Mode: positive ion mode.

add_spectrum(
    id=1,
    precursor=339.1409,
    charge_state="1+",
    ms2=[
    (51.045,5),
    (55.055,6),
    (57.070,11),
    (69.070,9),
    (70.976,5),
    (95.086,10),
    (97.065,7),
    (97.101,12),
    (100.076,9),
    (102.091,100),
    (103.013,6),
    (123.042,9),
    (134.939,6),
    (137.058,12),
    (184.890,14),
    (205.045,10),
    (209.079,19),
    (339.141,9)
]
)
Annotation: Best ion formula, uncertain: C15H24NaO7+. Another ion of the same compound would help confirm this. Much of the strong signal is not assigned to this ion. Retention time: 420 s.

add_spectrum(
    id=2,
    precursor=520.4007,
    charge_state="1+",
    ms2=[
    (81.070,12,"C6H9+"),
    (91.890,6),
    (95.086,5,"C7H11+"),
    (105.070,5,"C8H9+"),
    (107.086,7,"C8H11+"),
    (109.101,5,"C8H13+"),
    (121.101,6,"C9H13+"),
    (123.081,4),
    (133.101,4,"C10H13+"),
    (135.117,12,"C10H15+"),
    (147.117,9,"C11H15+"),
    (149.133,9,"C11H17+"),
    (161.133,9,"C12H17+"),
    (163.149,5,"C12H19+"),
    (175.148,7,"C13H19+"),
    (177.825,4),
    (195.138,10,"C12H19O2+"),
    (201.164,6,"C15H21+"),
    (203.180,5,"C15H23+"),
    (215.179,9,"C16H23+"),
    (221.154,9,"C14H21O2+"),
    (229.195,5,"C17H25+"),
    (236.835,3),
    (247.169,9,"C16H23O2+"),
    (261.184,5,"C17H25O2+"),
    (275.200,6,"C18H27O2+"),
    (311.273,5,"C23H35+"),
    (321.258,9),
    (330.092,4),
    (331.850,4),
    (339.268,13),
    (340.271,6),
    (347.904,4),
    (357.279,100,"C24H37O2+ (loss of C7H17NO3)"),
    (358.282,27),
    (516.026,4)
]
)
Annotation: Best ion formula, uncertain: C31H54NO5+. Estimated probability 0.71. Retention time: 406 s.
Chance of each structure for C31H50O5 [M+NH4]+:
- CC(CCC(=O)O)C1CCC2C3CCC4CC(OC(=O)C5CCCCC5)CCC4(C)C3CC(O)C12C (in silico) 0.07
- CC(CCC(=O)O)C1CCC2C3C(O)CC4CC(OC(=O)C5CCCCC5)CCC4(C)C3CCC12C (in silico) 0.05
- other 0.88

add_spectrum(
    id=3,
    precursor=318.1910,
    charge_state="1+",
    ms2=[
    (57.070,70,"C4H9+"),
    (59.050,59,"C3H7O+"),
    (66.093,21),
    (71.086,65,"C5H11+"),
    (82.945,44),
    (90.977,40),
    (93.070,24,"C7H9+"),
    (95.086,31,"C7H11+"),
    (96.924,19),
    (97.065,69,"C6H9O+"),
    (99.044,50,"C5H7O2+"),
    (101.060,66,"C5H9O2+"),
    (103.079,23),
    (108.972,21),
    (109.101,39,"C8H13+"),
    (115.076,44,"C6H11O2+"),
    (119.905,22),
    (127.076,22,"C7H11O2+ (loss of C8H17NO4)"),
    (182.895,100),
    (193.887,24),
    (285.141,25),
    (305.279,24)
]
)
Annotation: Likely formula C15H24O6 ([M+NH4]+, ion C15H28NO6+). A better scan would help confirm this. Estimated probability 0.86. Retention time: 428 s.

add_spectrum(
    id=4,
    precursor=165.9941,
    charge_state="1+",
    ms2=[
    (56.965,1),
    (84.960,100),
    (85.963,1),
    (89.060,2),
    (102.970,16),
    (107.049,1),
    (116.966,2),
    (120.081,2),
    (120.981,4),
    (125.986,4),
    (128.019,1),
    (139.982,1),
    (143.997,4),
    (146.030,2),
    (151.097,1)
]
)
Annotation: Likely calcium adduct ion: CaC6H6O3+. Estimated probability 0.61. Retention time: 588 s.

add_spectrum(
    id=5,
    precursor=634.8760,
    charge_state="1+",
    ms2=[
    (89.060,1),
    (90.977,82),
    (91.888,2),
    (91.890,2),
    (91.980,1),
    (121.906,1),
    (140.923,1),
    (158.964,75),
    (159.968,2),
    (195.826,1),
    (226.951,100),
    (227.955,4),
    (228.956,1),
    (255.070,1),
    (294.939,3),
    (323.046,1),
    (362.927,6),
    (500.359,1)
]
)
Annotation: Likely inorganic or metal-containing ion. Estimated probability 0.80. Retention time: 494 s.

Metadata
Organism: Homo sapiens
Acquired on: Q Exactive
Study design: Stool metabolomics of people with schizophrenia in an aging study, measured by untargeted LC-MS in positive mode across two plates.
Method: positive mode, Q Exactive
Clinical group: schizophrenia
Material: stool
Project: Schizophrenia and aging study
